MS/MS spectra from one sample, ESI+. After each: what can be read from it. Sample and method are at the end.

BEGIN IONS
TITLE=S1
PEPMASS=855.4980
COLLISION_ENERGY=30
360.192 100 C19H26N3O4+
70.066 73 C4H8N+
855.498 54 precursor
263.139 53 C14H19N2O3+
72.081 43 C4H10N+
298.176 34 C14H24N3O4+
496.313 31
197.128 24 C10H17N2O2+
397.245 24
199.108 19 C9H15N2O3+
169.134 18 C9H17N2O+
296.197 13 C15H26N3O3+
171.113 11 C8H15N2O2+
280.165 9 C14H22N3O3+
END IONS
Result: [M+H]+ of C43H66N8O10; a weak lead is CC(C)C(NC(=O)C(NC(=O)C1CCCN1C(=O)C(N)C(C)O)C(C)C)C(=O)NC(C(=O)N1CCCC1C(=O)N1CCCC1C(=O)NC(Cc1ccccc1)C(=O)O)C(C)C or something close to it. Likely class: Polypeptides.
Possible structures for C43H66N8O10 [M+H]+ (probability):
  CC(C)C(NC(=O)C(NC(=O)C1CCCN1C(=O)C(N)C(C)O)C(C)C)C(=O)NC(C(=O)N1CCCC1C(=O)N1CCCC1C(=O)NC(Cc1ccccc1)C(=O)O)C(C)C: 0.51
  none of these: 0.49

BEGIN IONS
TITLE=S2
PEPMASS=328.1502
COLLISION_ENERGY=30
120.066 100 C4H10NO3+
70.066 95 C4H8N+
181.097 54 C9H13N2O2+
209.092 49 C10H13N2O3+
102.055 37 C4H8NO2+
74.061 26 C3H8NO+
310.139 22 C14H20N3O5+
84.045 20 C4H6NO+
116.071 11 C5H10NO2+
56.050 8 C3H6N+
86.097 8 C5H12N+
229.154 7 C11H21N2O3+
72.081 6 C4H10N+
215.139 5 C10H19N2O3+
END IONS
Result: C14H22N3O6+; most likely C14H21N3O6 as [M+H]+. No structure assigned.

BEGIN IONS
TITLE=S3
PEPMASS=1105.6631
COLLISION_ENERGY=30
326.207 100 C16H28N3O4+
229.154 42 C11H21N2O3+
553.334 38
200.139 9 C9H18N3O2+
86.097 4
126.055 3
228.134 3
325.187 3
195.113 2
98.060 2
183.113 2
155.118 2
END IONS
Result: [2M+H]+ of C26H44N6O7; a weak lead is CCC(C)C(NC(=O)C(N)CC(N)=O)C(=O)N1CCCC1C(=O)N1CCCC1C(=O)NC(CC(C)C)C(=O)O or something close to it. Likely class: Polypeptides. Another ion of the same compound would help confirm this.

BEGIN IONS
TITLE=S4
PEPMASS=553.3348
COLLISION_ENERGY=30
326.207 100 C16H28N3O4+
229.155 56 C11H21N2O3+
70.066 43 C4H8N+
200.139 14 C9H18N3O2+
86.097 7 C5H12N+
126.055 5 C6H8NO2+
228.134 4 C10H18N3O3+
195.113 3
325.187 3
155.118 3
553.334 3 precursor
183.113 3
98.061 2
141.102 1
END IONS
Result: [M+H]+ of C26H44N6O7; a weak lead is CCC(C)C(NC(=O)C(N)CC(N)=O)C(=O)N1CCCC1C(=O)N1CCCC1C(=O)NC(CC(C)C)C(=O)O or something close to it. Likely class: Polypeptides. Another ion of the same compound would help confirm this.

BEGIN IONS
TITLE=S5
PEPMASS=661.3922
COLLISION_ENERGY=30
263.139 100 C14H19N2O3+
70.066 83 C4H8N+
433.245 31 C22H33N4O5+
116.071 14 C5H10NO2+
229.155 12 C11H21N2O3+
86.097 9 C5H12N+
72.081 6 C4H10N+
344.181 5
235.119 4 C11H15N4O2+
235.083 3
197.129 3
120.081 3
143.118 2
334.151 2
END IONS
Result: Ion formula probably C33H53N6O8+. This spectrum alone may not be enough to confirm it.
Possible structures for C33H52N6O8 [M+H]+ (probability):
  CCC(C)C(NC(=O)C(CO)NC(=O)C1CCCN1C(=O)C(Cc1ccccc1)NC(=O)C(N)C(C)C)C(=O)NC(C(=O)O)C(C)C (in silico): 0.10
  none of these: 0.90

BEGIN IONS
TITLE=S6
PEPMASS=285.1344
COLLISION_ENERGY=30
285.134 100 precursor
110.072 41 C5H8N3+
212.118 16 C13H14N3+
120.081 12 C8H10N+
257.140 10 C14H17N4O+
166.061 9 C7H8N3O2+
268.108 5 C15H14N3O2+
82.053 3
83.061 3 C4H7N2+
240.113 1
138.066 1
130.065 1
95.061 1
224.118 1
END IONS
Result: [M+H]+ of C15H16N4O2; probably CYCLO(-HIS-PHE), O=C1NC(Cc2cnc[nH]2)C(=O)NC1Cc1ccccc1 or a near isomer. Likely class: Carboxylic acids and derivatives.
Possible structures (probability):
  CYCLO(-HIS-PHE), O=C1NC(Cc2cnc[nH]2)C(=O)NC1Cc1ccccc1 as [M+H]+: 0.71
  Phe-his, NC(Cc1ccccc1)C(=O)NC(Cc1cnc[nH]1)C(=O)O as [M+H-H2O]+: 0.09
  none of these: 0.20

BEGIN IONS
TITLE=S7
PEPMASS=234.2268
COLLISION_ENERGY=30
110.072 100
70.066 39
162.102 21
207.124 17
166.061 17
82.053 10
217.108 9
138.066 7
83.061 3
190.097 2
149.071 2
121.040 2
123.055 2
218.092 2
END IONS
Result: No confident formula. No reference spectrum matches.

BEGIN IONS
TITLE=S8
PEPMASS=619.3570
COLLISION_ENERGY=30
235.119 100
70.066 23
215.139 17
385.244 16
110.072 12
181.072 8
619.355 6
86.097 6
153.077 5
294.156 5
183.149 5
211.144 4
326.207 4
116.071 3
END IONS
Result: Small ions: 153.077 C6H9N4O+, 110.072 C5H8N3+, 86.097 C5H12N+. No confident formula. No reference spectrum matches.

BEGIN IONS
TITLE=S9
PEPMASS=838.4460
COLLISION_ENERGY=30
70.066 100 C4H8N+
838.445 98 precursor
337.223 59
155.081 58 C7H11N2O2+
183.149 54 C10H19N2O+
230.113 36 C9H16N3O4+
365.218 28
252.134 23 C12H18N3O3+
594.324 17 C27H44N7O8+
217.133 17 C13H17N2O+
240.170 11 C12H22N3O2+
127.087 9 C6H11N2O+
245.128 9 C14H17N2O2+
213.087 6 C9H13N2O4+
END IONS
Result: [M+H]+ of C41H59N9O10; a weak lead is CCC(C)C(NC(=O)C1CCCN1C(=O)CNC(=O)C1CCCN1C(=O)C(Cc1ccccc1)NC(=O)C1CCCN1)C(=O)N1CCCC1C(=O)NC(CC(N)=O)C(=O)O or something close to it. Likely class: Peptidomimetics.
Possible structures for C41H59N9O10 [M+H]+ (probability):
  CCC(C)C(NC(=O)C1CCCN1C(=O)CNC(=O)C1CCCN1C(=O)C(Cc1ccccc1)NC(=O)C1CCCN1)C(=O)N1CCCC1C(=O)NC(CC(N)=O)C(=O)O: 0.42
  CC(C)CC(NC(=O)C1CCCN1C(=O)CNC(=O)C1CCCN1C(=O)C(Cc1ccccc1)NC(=O)C1CCCN1)C(=O)N1CCCC1C(=O)NC(CC(N)=O)C(=O)O (in silico): 0.03
  none of these: 0.55

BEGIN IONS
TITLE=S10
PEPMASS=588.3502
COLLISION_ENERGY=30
70.066 100 C4H8N+
183.149 28 C10H19N2O+
169.133 20 C9H17N2O+
211.144 17 C11H19N2O2+
588.351 15 precursor
286.176 15 C13H24N3O4+
263.151 12 C13H19N4O2+
287.179 12 C22H23+
122.071 11 C6H8N3+
127.087 11 C6H11N2O+
235.155 10
197.128 10 C10H17N2O2+
326.171 9 C15H24N3O5+
86.097 9 C5H12N+
END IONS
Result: Ion formula probably C29H46N7O6+.

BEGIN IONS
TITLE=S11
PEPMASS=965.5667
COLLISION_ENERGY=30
965.566 100 precursor
70.066 72 C4H8N+
86.097 29 C5H12N+
183.149 22 C10H19N2O+
211.144 18 C11H19N2O2+
308.196 13 C16H26N3O3+
215.139 12 C10H19N2O3+
126.055 10 C6H8NO2+
98.060 9 C5H8NO+
391.234 7
409.244 6 C19H37O9+
195.113 6 C10H15N2O2+
751.435 6 C35H59N8O10+
620.340 6
END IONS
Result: Ion formula probably C45H77N10O13+.
Possible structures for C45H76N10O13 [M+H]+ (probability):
  CCC(C)C(N)C(=O)N1CCCC1C(=O)N1CCCC1C(=O)NC(CC(C)C)C(=O)NC(C(=O)NC(CCC(N)=O)C(=O)NC(C(=O)N1CCCC1C(=O)NC(C(=O)O)C(C)C)C(C)O)C(C)O: 0.11
  none of these: 0.89

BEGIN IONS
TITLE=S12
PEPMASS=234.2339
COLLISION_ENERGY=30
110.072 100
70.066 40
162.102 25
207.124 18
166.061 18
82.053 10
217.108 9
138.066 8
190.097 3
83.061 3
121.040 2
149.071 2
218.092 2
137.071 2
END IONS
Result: No confident formula. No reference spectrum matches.

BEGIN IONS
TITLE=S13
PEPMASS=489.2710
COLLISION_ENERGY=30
70.066 100 C4H8N+
489.270 95 precursor
136.076 38 C8H10NO+
211.144 29 C11H19N2O2+
233.128 26 C13H17N2O2+
374.207 26 C20H28N3O4+
279.134 24 C14H19N2O4+
183.149 22 C10H19N2O+
116.071 20 C5H10NO2+
86.097 15 C5H12N+
261.123 13 C14H17N2O3+
376.186 8 C19H26N3O5+
98.060 5 C5H8NO+
126.055 4
END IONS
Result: [M+H]+ of C25H36N4O6; a weak lead is CC(C)CC(N)C(=O)N1CCCC1C(=O)NC(Cc1ccc(O)cc1)C(=O)N1CCCC1C(=O)O or something close to it. Likely class: Polypeptides.
Possible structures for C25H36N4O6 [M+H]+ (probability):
  CC(C)CC(N)C(=O)N1CCCC1C(=O)NC(Cc1ccc(O)cc1)C(=O)N1CCCC1C(=O)O: 0.67
  CCC(C)C(N)C(=O)N1CCCC1C(=O)NC(Cc1ccc(O)cc1)C(=O)N1CCCC1C(=O)O (in silico): 0.04
  none of these: 0.29

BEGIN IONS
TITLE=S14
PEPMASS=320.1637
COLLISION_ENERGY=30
217.137 100 C10H21N2OS+
172.115 52 C9H18NS+
86.097 47 C5H12N+
245.132 45 C11H21N2O2S+
104.053 45 C4H10NS+
56.050 19 C3H6N+
189.123 18 C8H17N2O3+
61.011 10 C2H5S+
320.163 9 precursor
71.086 5 C5H11+
124.112 4 C8H14N+
98.097 3
169.134 2
74.061 2
END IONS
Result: [M+H]+ of C13H25N3O4S; a weak lead is Met-Leu-Gly, CSCCC(N)C(=O)NC(CC(C)C)C(=O)NCC(=O)O or something close to it. Likely class: Carboxylic acids and derivatives.
Possible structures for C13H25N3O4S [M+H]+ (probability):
  Met-Leu-Gly, CSCCC(N)C(=O)NC(CC(C)C)C(=O)NCC(=O)O: 0.19
  Met-Ile-Gly, CCC(C)C(NC(=O)C(N)CCSC)C(=O)NCC(=O)O: 0.11
  none of these: 0.70

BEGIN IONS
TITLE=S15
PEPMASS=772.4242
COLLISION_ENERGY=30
70.066 100 C4H8N+
772.423 49 precursor
245.113 42 C10H17N2O5+
358.196 22 C14H26N6O5+•
217.133 21 C13H17N2O+
602.318 18 C30H44N5O8+
489.234 16 C24H33N4O7+
227.102 16 C10H15N2O4+
183.149 14 C10H19N2O+
86.097 14 C5H12N+
199.108 10 C9H15N2O3+
245.128 10 C14H17N2O2+
120.081 9 C8H10N+
211.144 8 C11H19N2O2+
END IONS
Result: C38H58N7O10+; most likely C38H57N7O10 as [M+H]+. No structure assigned. Likely class: Carboxylic acids and derivatives.

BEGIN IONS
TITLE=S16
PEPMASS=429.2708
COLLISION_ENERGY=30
173.128 100 C8H17N2O2+
86.097 97 C5H12N+
70.066 88 C4H8N+
201.123 86 C9H17N2O3+
314.207 56 C15H28N3O4+
429.270 54 precursor
229.154 49 C11H21N2O3+
116.071 46 C5H10NO2+
72.081 32 C4H10N+
169.133 15 C9H17N2O+
197.128 12 C10H17N2O2+
171.113 11 C8H15N2O2+
205.082 11 C7H13N2O5+
199.108 11 C9H15N2O3+
END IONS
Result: C20H37N4O6+; most likely C20H36N4O6 as [M+H]+. No structure assigned.

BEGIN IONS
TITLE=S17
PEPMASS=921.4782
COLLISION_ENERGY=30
229.154 100 C11H21N2O3+
70.066 46 C4H8N+
461.242 30
157.097 9 C7H13N2O2+
205.100 5
226.118 3
513.303 2
101.071 2
709.422 1
183.149 1
233.095 1
169.134 1
113.071 1
END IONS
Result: C40H73N8O12S2+; most likely C20H36N4O6S as [2M+H]+. No structure assigned. Likely class: Carboxylic acids and derivatives. Another ion of the same compound would help confirm this.

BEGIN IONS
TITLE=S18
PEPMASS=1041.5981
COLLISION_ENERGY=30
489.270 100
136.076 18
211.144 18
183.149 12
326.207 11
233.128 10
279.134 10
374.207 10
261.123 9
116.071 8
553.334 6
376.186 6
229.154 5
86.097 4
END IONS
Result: Small ions: 136.076 C8H10NO+, 116.071 C5H10NO2+. No confident formula. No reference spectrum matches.

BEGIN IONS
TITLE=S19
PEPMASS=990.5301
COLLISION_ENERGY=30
990.529 100 precursor
70.066 79 C4H8N+
530.297 64
229.154 56 C11H21N2O3+
155.081 40 C7H11N2O2+
484.276 36
183.149 27 C10H19N2O+
337.223 22
127.087 18 C6H11N2O+
217.134 17 C13H17N2O+
728.398 16 C36H54N7O9+
365.218 14
136.076 13 C8H10NO+
245.128 10 C14H17N2O2+
END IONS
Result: C50H72N9O12+; most likely C50H71N9O12 as [M+H]+. No structure assigned. Likely class: Carboxylic acids and derivatives.

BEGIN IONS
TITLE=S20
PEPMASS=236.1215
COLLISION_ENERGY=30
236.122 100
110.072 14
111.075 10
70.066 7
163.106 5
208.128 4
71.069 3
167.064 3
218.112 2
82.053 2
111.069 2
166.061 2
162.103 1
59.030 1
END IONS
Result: [M+H]+ of C11H14N4O2, probably Cyclo(his-pro), O=C1C(Cc2cnc[nH]2)N=C(O)C2CCCN12. Likely class: Carboxylic acids and derivatives. What was isolated is the M+1 isotope of that ion.

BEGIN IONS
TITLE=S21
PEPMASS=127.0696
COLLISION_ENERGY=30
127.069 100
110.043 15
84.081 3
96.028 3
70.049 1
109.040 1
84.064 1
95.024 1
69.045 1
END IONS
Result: Composition C5H8N3O+; not identified further. What was isolated is the M+1 isotope of that ion.

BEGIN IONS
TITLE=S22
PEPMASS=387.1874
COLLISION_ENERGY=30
86.097 100 C5H12N+
106.050 20 C3H8NO3+
254.150 20 C12H20N3O3+
282.144 13 C13H20N3O4+
70.066 7 C4H8N+
60.045 7 C2H6NO+
369.177 6 C16H25N4O6+
169.061 5 C7H9N2O3+
72.081 5 C4H10N+
387.187 5 precursor
219.134 5 C9H19N2O4+
143.118 4 C7H15N2O+
69.070 4 C5H9+
216.142 3
END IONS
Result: C16H27N4O7+; most likely C16H26N4O7 as [M+H]+. No structure assigned. Likely class: Polypeptides.
Possible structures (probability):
  CCC(C)C(NC(=O)CNC(=O)C1CCC(=O)N1)C(=O)NC(CO)C(=O)O as [M+H]+ (in silico): 0.11
  CCC(C)C(NC(=O)CNC(=O)C(N)CCC(=O)O)C(=O)NC(CO)C(=O)O as [M+H-H2O]+ (in silico): 0.04
  CC(C)CC(NC(=O)CNC(=O)C1CCC(=O)N1)C(=O)NC(CO)C(=O)O as [M+H]+ (in silico): 0.03
  none of these: 0.82

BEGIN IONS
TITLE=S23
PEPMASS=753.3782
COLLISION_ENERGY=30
70.066 100 C4H8N+
472.240 58
226.118 49 C10H16N3O3+
115.087 36 C5H11N2O+
636.299 31 C28H42N7O10+
355.161 27
507.256 16
86.097 9 C5H12N+
198.124 7 C9H16N3O2+
455.213 7
753.377 6 precursor
735.367 6 C33H51N8O11+
454.230 5
84.045 5 C4H6NO+
END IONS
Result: C33H53N8O12+; most likely C33H52N8O12 as [M+H]+. No structure assigned.

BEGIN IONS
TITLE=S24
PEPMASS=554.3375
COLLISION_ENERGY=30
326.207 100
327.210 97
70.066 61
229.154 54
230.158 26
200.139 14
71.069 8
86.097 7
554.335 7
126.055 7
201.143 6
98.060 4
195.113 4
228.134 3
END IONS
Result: Small ions: 126.055 C6H8NO2+, 86.097 C5H12N+. No confident formula. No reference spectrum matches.

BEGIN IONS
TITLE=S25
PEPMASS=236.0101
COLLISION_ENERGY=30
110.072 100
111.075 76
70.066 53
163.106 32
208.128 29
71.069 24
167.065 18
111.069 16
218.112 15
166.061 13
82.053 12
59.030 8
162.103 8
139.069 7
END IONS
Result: No confident formula. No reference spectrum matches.

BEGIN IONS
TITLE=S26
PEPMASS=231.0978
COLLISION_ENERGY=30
120.066 100 C4H10NO3+
84.045 66 C4H6NO+
74.061 32 C3H8NO+
102.055 22 C4H8NO2+
213.087 20 C9H13N2O4+
140.071 19 C7H10NO2+
231.097 12 precursor
130.050 11 C5H8NO3+
185.092 10 C8H13N2O3+
56.050 8 C3H6N+
167.081 4
86.097 4
169.061 3
116.071 3
END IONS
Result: [M+H-H2O]+ of C9H16N2O6; a weak lead is Glu-Thr, CC(O)C(NC(=O)C(N)CCC(=O)O)C(=O)O or something close to it. Likely class: Carboxylic acids and derivatives.
Possible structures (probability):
  CC(O)C(NC(=O)C1CCC(=O)N1)C(=O)O as [M+H]+: 0.25
  Glu-Thr, CC(O)C(NC(=O)C(N)CCC(=O)O)C(=O)O as [M+H-H2O]+: 0.20
  gamma-glutamylthreonine, CC(O)C(NC(=O)CCC(N)C(=O)O)C(=O)O as [M+H-H2O]+: 0.04
  none of these: 0.51

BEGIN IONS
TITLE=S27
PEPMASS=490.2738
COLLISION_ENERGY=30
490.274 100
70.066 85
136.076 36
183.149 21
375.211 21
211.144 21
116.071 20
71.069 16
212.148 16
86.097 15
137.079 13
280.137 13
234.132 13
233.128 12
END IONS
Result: [M+H]+ of C25H36N4O6; a weak lead is CC(C)CC(N)C(=O)N1CCCC1C(=O)NC(Cc1ccc(O)cc1)C(=O)N1CCCC1C(=O)O or something close to it. Likely class: Polypeptides. What was isolated is the M+1 isotope of that ion.

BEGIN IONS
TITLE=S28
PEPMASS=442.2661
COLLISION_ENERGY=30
70.066 100 C4H8N+
169.133 49 C9H17N2O+
272.160 39 C12H22N3O4+
442.266 35 precursor
155.081 25 C7H11N2O2+
127.087 17 C6H11N2O+
367.233 17 C18H31N4O4+
197.128 17 C10H17N2O2+
339.239 15 C17H31N4O3+
86.097 11 C5H12N+
72.081 8 C4H10N+
329.181 8 C14H25N4O5+
226.155 7 C11H20N3O2+
254.150 7 C12H20N3O3+
END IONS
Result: [M+H]+ of C20H35N5O6; a weak lead is CCC(C)C(N)C(=O)N1CCCC1C(=O)NCC(=O)NC(C(=O)NCC(=O)O)C(C)C or something close to it. Likely class: Polypeptides.

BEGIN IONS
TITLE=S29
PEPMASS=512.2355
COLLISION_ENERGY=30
70.066 100 C4H8N+
272.160 51 C12H22N3O4+
169.133 47 C9H17N2O+
197.128 13 C10H17N2O2+
437.203 12 C20H29N4O7+
409.208 10 C19H29N4O6+
338.134 10 C15H20N3O6+
84.045 8 C4H6NO+
116.071 3
72.081 3
241.082 3
195.076 3
175.108 3
284.132 2
END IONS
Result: C22H34N5O9+; most likely C22H33N5O9 as [M+H]+. No structure assigned.
Possible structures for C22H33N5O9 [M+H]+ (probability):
  CC(C)C(NC(=O)C1CCCN1C(=O)C(CCC(=O)O)NC(=O)C1CCC(=O)N1)C(=O)NCC(=O)O (in silico): 0.13
  none of these: 0.87
